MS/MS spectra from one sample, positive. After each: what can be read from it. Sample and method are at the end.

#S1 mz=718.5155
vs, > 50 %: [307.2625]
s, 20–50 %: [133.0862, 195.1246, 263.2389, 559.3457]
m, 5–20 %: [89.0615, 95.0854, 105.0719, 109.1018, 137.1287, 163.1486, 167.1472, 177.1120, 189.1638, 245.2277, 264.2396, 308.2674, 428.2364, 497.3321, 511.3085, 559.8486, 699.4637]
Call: By mass alone: 163.1486 C12H19+, 133.0862 C6H13O3+, 109.1018 C8H13+, 95.0854 C7H11+. Often a marker: 133.0862 (polyethylene glycol unit); isomers are possible. Retention time: 660 s.

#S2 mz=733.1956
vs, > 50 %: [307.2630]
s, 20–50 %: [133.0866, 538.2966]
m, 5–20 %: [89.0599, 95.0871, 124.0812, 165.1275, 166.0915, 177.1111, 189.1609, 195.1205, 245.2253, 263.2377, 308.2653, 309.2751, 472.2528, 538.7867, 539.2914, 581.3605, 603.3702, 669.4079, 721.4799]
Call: By mass alone: 165.1275 C11H17O+, 133.0866 C6H13O3+, 89.0599 C4H9O2+. Often a marker: 133.0866 (polyethylene glycol unit); isomers are possible. Retention time: 662 s.

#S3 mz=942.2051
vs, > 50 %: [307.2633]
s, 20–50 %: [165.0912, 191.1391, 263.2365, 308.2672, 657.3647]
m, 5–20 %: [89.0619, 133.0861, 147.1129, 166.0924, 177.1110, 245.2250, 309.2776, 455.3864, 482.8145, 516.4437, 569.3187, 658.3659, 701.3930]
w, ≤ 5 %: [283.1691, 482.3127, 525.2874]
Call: By mass alone: 147.1129 C6H15N2O2+, 133.0861 C6H13O3+. Retention time: 676 s.

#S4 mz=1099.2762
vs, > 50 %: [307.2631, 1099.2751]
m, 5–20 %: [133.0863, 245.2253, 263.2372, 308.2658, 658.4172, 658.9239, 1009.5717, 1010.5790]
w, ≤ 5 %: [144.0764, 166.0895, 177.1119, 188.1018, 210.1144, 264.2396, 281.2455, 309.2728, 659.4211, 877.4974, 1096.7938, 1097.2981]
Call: By mass alone: 144.0764 C5H10N3O2+, 133.0863 C6H13O3+. Retention time: 679 s.

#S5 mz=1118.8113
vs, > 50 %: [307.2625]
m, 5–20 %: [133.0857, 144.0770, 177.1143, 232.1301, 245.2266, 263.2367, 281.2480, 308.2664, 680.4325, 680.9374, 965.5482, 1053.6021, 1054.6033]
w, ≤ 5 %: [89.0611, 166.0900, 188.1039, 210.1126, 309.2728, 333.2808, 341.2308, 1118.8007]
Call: By mass alone: 144.0770 C5H10N3O2+, 133.0857 C6H13O3+. Retention time: 679 s.

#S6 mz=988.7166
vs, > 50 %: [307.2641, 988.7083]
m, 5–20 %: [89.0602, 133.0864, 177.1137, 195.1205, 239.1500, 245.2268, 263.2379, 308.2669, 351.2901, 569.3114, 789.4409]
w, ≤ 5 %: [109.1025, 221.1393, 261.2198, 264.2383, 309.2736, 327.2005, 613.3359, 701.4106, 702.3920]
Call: By mass alone: 133.0864 C6H13O3+, 89.0602 C4H9O2+. Often a marker: 133.0864 (polyethylene glycol unit); isomers are possible. Retention time: 696 s.

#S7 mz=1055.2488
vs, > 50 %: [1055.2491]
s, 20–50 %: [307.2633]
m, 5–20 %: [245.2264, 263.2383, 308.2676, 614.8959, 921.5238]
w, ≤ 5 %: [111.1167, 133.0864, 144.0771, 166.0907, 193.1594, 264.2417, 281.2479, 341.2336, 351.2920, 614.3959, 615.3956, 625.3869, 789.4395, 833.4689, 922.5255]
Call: By mass alone: 144.0771 C5H10N3O2+, 133.0864 C6H13O3+, 111.1167 C8H15+. Retention time: 710 s.

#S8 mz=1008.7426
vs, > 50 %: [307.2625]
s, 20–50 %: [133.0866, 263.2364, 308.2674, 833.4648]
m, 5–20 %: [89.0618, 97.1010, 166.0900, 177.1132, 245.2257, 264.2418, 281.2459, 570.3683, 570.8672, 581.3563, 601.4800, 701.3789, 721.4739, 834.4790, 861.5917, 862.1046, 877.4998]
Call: By mass alone: 133.0866 C6H13O3+, 97.1010 C7H13+. Often a marker: 133.0866 (polyethylene glycol unit); isomers are possible. Retention time: 718 s.

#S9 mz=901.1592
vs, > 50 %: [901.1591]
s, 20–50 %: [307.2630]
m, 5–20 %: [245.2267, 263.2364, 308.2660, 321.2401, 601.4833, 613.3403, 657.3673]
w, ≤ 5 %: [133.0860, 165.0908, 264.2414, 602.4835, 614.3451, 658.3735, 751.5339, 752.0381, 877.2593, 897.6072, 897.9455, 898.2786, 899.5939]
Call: By mass alone: 133.0860 C6H13O3+. Retention time: 789 s.

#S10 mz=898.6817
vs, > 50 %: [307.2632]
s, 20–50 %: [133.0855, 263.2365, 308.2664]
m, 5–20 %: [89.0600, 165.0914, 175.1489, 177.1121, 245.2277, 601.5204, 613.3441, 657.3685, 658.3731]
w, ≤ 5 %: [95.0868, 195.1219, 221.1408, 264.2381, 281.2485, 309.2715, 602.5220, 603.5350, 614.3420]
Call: By mass alone: 165.0914 C10H13O2+, 89.0600 C4H9O2+. Retention time: 791 s.

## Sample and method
Source given for the study: food metagenome
Acquired on: maXis
Study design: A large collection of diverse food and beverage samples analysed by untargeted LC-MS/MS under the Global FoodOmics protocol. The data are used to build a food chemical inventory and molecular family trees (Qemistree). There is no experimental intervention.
Sample metadata: material: Yerba Mate Traditional; method: dilution 1x
Dataset: GFOP - subsets - Qemistree
Accession: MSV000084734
